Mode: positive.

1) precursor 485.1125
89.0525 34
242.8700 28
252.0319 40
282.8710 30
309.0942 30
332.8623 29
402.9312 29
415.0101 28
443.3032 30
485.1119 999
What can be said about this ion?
Tentative composition C23H21F3N2NaO3S+. Another ion of the same compound would help confirm this. RT 6.0 min.

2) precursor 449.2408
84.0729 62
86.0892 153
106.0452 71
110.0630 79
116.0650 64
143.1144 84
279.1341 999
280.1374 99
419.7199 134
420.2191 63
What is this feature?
Tentative composition C22H33N4O6+. Estimated probability 0.51. RT 2.3 min.
Fragment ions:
- m/z 279.1341 C14H19N2O4+

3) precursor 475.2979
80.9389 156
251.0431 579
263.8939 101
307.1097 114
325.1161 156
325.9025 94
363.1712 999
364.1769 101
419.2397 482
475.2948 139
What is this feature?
Tentative composition C28H44O4P+. Some main peaks are unassigned, so the spectrum may be mixed. RT 6.5 min.

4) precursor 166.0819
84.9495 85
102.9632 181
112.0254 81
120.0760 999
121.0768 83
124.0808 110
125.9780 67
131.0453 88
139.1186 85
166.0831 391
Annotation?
Losses from the precursor: CH2O2 to 120.0760. Candidate ion formulas, none certain: C4H12N3O4+ 0.64. If right, neutral C4H11N3O4, [M+H]+. Assuming C4H12N3O4+: peaks explained: 131.0453 C4H7N2O3+, 120.0760 C3H10N3O2+. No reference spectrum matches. RT 3.7 min.

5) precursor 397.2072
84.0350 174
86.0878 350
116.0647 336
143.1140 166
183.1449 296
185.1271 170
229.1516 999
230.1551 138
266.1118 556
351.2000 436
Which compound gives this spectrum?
C18H29N4O6+; most likely C18H28N4O6 as [M+H]+. No structure assigned. RT 2.4 min.

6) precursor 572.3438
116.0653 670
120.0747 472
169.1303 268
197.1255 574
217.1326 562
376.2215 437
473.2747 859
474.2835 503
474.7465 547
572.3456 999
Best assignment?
[M+H]+ of C30H45N5O6; a weak lead is CC(C)CC(NC(=O)C(Cc1ccccc1)NC(=O)C1CCCN1C(=O)C1CCCN1C(=O)C(N)C(C)C)C(=O)O or something close to it. A better scan would help confirm this. Estimated probability 0.50. RT 2.8 min.
Chance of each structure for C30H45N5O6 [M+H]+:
- CC(C)CC(NC(=O)C(Cc1ccccc1)NC(=O)C1CCCN1C(=O)C1CCCN1C(=O)C(N)C(C)C)C(=O)O (0.16)
- none of these (0.84)
Fragment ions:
- m/z 572.3456 precursor
- m/z 473.2747 C25H37N4O5+ (C5H9NO lost)
- m/z 376.2215 C20H30N3O4+
- m/z 217.1326 C13H17N2O+
- m/z 197.1255 C8H15N5O+•

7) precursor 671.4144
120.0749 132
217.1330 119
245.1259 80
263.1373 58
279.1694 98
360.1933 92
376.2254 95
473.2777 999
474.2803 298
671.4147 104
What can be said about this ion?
[M+H]+ of C35H54N6O7; a weak lead is CC(C)CC(NC(=O)C(Cc1ccccc1)NC(=O)C1CCCN1C(=O)C1CCCN1C(=O)C(NC(=O)C(N)C(C)C)C(C)C)C(=O)O or something close to it. Class: Polypeptides. Estimated probability 0.57. RT 2.8 min.
Chance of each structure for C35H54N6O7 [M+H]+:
- CC(C)CC(NC(=O)C(Cc1ccccc1)NC(=O)C1CCCN1C(=O)C1CCCN1C(=O)C(NC(=O)C(N)C(C)C)C(C)C)C(=O)O (0.57)
- CCC(C)C(NC(=O)C(Cc1ccccc1)NC(=O)C1CCCN1C(=O)C1CCCN1C(=O)C(NC(=O)C(N)C(C)C)C(C)C)C(=O)O (in silico) (0.05)
- none of these (0.38)
Fragment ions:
- m/z 671.4147 precursor
- m/z 473.2777 C25H37N4O5+
- m/z 376.2254 C25H30NO2+
- m/z 279.1694 C15H23N2O3+
- m/z 263.1373 C14H19N2O3+
- m/z 217.1330 C13H17N2O+

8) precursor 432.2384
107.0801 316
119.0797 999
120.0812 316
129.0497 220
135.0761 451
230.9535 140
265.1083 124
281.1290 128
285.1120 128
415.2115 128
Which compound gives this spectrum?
Tentative composition C24H34NO6+. A better scan would help confirm this. Some main peaks are unassigned, so the spectrum may be mixed. RT 4.0 min.

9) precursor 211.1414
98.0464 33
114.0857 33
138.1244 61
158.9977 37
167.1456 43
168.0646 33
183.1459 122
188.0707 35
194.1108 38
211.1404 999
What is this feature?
Losses from the precursor: CO to 183.1459. Formula: undetermined. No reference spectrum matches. RT 2.9 min.

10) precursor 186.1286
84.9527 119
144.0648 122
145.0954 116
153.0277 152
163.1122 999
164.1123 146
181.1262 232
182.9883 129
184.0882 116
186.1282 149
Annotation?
Formula: undetermined. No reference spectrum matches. RT 3.0 min.

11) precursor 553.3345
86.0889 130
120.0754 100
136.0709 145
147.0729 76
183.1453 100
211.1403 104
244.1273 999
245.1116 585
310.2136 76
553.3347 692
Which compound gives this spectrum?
C26H45N6O7+; most likely C26H44N6O7 as [M+H]+. No structure assigned. Class: Peptidomimetics. A better scan would help confirm this. Estimated probability 0.92. RT 2.4 min.
Fragment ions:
- m/z 553.3347 precursor
- m/z 245.1116 C10H17N2O5+
- m/z 244.1273 C10H18N3O4+
- m/z 211.1403 C6H19N4O4+
- m/z 136.0709 C3H10N3O3+

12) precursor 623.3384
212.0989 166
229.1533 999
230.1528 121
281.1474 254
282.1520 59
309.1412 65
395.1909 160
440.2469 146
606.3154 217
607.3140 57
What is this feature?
C29H47N6O9+; most likely C29H46N6O9 as [M+H]+. No structure assigned. Estimated probability 0.77. RT 2.9 min.
Fragment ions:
- m/z 606.3154 C29H44N5O9+ (NH3 lost)
- m/z 440.2469 C20H34N5O6+
- m/z 395.1909 C18H27N4O6+
- m/z 230.1528 C15H20NO+
- m/z 229.1533 C11H21N2O3+

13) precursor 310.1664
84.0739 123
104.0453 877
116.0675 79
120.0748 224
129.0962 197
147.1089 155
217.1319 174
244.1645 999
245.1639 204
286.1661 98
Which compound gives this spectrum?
Candidate ion formulas, none certain: C16H24NO5+ 0.13. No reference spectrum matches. RT 2.4 min.

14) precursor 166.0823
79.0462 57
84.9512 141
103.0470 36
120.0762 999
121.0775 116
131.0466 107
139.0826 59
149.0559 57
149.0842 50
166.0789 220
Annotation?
Losses from the precursor: CH2O2 to 120.0762. Candidate ion formulas, none certain: C4H12N3O4+ 0.80. If right, neutral C4H11N3O4, [M+H]+. Assuming C4H12N3O4+: peaks explained: 149.0559 C4H9N2O4+, 120.0762 C3H10N3O2+. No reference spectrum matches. RT 5.9 min.

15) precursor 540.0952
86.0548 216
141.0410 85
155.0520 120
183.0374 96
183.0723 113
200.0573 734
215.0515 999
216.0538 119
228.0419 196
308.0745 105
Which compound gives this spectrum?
Tentative composition C22H26N3O7S3+. Estimated probability 0.69. RT 2.6 min.
Chance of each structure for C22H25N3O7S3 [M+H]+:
- CN(C)S(=O)(=O)c1cc(O)c2ccc3c(S(=O)(=O)N(C)C)cc(S(=O)(=O)N(C)C)c4ccc1c2c34 (0.21)
- none of these (0.79)
Fragment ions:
- m/z 200.0573 C5H14NO5S+
- m/z 155.0520 C8H11OS+

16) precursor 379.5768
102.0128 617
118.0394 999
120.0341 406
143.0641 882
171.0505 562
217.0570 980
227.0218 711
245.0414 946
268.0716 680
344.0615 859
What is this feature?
Formula: undetermined. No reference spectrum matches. RT 2.7 min.

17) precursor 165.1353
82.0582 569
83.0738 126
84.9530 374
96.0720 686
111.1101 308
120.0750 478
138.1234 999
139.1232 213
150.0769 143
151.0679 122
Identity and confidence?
Losses from the precursor: HCN to 138.1234. Formula: undetermined. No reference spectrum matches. RT 3.3 min.

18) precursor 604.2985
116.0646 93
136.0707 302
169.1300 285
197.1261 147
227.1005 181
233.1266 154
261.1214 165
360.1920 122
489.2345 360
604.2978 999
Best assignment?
[M+H]+ of C29H41N5O9; probably beta-casochemotide-1, CC(C)C(NC(=O)C1CCCN1C(=O)C(N)Cc1ccc(O)cc1)C(=O)NC(CCC(=O)O)C(=O)N1CCCC1C(=O)O or a near isomer. Class: Polypeptides. Estimated probability 0.77. RT 2.4 min.
Chance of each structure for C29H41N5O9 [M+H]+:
- beta-casochemotide-1, CC(C)C(NC(=O)C1CCCN1C(=O)C(N)Cc1ccc(O)cc1)C(=O)NC(CCC(=O)O)C(=O)N1CCCC1C(=O)O (0.77)
- none of these (0.23)
Fragment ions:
- m/z 604.2978 precursor
- m/z 489.2345 C24H33N4O7+
- m/z 261.1214 C14H17N2O3+
- m/z 197.1261 C8H15N5O+•
- m/z 136.0707 C3H10N3O3+

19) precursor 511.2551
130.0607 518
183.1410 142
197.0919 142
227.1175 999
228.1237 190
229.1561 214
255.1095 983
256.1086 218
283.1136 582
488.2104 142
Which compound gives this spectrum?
C27H35N4O6+; most likely C27H34N4O6 as [M+H]+. No structure assigned. A better scan would help confirm this. Estimated probability 0.90. RT 3.0 min.
Fragment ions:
- m/z 283.1136 C12H17N3O5+•
- m/z 229.1561 C14H19N3+•
- m/z 227.1175 C14H15N2O+
- m/z 197.0919 C9H13N2O3+
- m/z 130.0607 C4H8N3O2+

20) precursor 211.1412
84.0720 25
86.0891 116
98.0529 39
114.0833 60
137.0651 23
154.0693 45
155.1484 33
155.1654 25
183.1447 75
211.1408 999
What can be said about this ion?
Losses from the precursor: CO to 183.1447. Formula: undetermined. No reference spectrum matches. RT 3.4 min.

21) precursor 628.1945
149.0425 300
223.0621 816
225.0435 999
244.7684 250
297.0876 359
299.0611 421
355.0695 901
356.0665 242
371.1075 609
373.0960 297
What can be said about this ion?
Likely siloxane background ion. Estimated probability 0.95. RT 7.4 min.

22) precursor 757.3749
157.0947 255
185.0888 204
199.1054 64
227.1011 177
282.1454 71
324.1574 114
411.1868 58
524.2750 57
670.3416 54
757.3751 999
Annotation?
C32H53N8O13+; most likely C32H52N8O13 as [M+H]+. No structure assigned. Estimated probability 0.73. RT 2.3 min.
Fragment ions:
- m/z 757.3751 precursor
- m/z 227.1011 C10H15N2O4+

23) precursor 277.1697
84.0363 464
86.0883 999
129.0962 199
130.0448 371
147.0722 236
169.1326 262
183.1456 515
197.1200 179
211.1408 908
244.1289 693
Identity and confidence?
Tentative composition C19H21N2+. A better scan would help confirm this. Some main peaks are unassigned, so the spectrum may be mixed. RT 2.4 min.

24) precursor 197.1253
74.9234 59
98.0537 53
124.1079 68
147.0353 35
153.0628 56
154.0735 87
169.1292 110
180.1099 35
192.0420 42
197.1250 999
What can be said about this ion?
Losses from the precursor: CO to 169.1292. Formula: undetermined. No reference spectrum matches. RT 3.5 min.

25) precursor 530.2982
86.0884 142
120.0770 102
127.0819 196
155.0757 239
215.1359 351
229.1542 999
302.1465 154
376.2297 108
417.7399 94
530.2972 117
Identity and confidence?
C27H40N5O6+; most likely C27H39N5O6 as [M+H]+. No structure assigned. Class: Polypeptides. A better scan would help confirm this. Estimated probability 0.89. RT 2.8 min.
Chance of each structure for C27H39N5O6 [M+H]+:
- CCC(C)C(NC(=O)C1CCCN1C(=O)C(Cc1ccccc1)NC(=O)C1CCCN1C(=O)CN)C(=O)O (0.40)
- CC(C)CC(NC(=O)C1CCCN1C(=O)C(Cc1ccccc1)NC(=O)C1CCCN1C(=O)CN)C(=O)O (0.17)
- none of these (0.43)
Fragment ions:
- m/z 530.2972 precursor
- m/z 229.1542 C11H21N2O3+
- m/z 120.0770 C3H10N3O2+

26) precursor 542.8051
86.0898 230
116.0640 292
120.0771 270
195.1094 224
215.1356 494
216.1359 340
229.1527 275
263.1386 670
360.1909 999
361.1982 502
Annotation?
Formula: undetermined. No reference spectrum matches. RT 2.8 min.

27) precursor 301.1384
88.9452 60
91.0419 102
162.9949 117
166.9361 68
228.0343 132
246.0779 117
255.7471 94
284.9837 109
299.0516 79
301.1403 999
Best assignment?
Tentative composition C16H22NaO4+. A better scan would help confirm this. RT 5.0 min.

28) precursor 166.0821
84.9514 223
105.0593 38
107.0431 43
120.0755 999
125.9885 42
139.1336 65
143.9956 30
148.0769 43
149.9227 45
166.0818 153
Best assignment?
Losses from the precursor: CH2O2 to 120.0755. Candidate ion formulas, none certain: C4H12N3O4+ 0.14. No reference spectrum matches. RT 5.1 min.

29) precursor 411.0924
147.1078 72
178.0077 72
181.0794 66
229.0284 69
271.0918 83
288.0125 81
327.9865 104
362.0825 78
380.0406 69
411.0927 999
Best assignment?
Tentative composition C20H15F3N2NaO3+. Another ion of the same compound would help confirm this. RT 5.1 min.

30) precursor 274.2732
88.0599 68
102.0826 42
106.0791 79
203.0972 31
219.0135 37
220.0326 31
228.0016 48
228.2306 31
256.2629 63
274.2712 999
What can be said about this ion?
Tentative composition C16H36NO2+. RT 3.4 min.

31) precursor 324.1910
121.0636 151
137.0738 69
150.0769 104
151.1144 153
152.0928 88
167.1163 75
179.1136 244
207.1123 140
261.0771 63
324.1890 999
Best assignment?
Ion formula C16H26N3O4+; adduct and structure open. A better scan would help confirm this. RT 3.0 min.

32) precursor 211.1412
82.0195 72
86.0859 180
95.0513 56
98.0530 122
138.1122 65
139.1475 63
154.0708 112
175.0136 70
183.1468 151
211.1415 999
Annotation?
Losses from the precursor: CO to 183.1468. Formula: undetermined. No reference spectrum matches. RT 4.8 min.

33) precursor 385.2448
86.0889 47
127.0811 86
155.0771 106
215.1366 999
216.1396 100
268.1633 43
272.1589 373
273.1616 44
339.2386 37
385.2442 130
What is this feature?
Ion formula C18H33N4O5+; adduct and structure open. A better scan would help confirm this. RT 2.4 min.

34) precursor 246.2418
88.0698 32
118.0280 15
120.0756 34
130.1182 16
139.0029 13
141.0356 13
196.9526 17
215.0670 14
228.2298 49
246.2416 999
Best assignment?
Tentative composition C14H32NO2+. RT 3.0 min.

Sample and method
Species named by the depositors: Homo sapiens
Acquired on: maXis
Preparation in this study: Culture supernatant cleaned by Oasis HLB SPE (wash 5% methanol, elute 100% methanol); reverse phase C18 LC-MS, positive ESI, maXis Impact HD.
Sample: extract: SPE, 100% methanol elution; medium: tryptic soy broth; method: C18 reverse phase, positive ESI, maXis Impact HD; material: culture supernatant; strain: Lactobacillus jensenii JV-V16; setting: aerobic
Project: HMP cultures full set
Tags: bacteria, cultures, gut
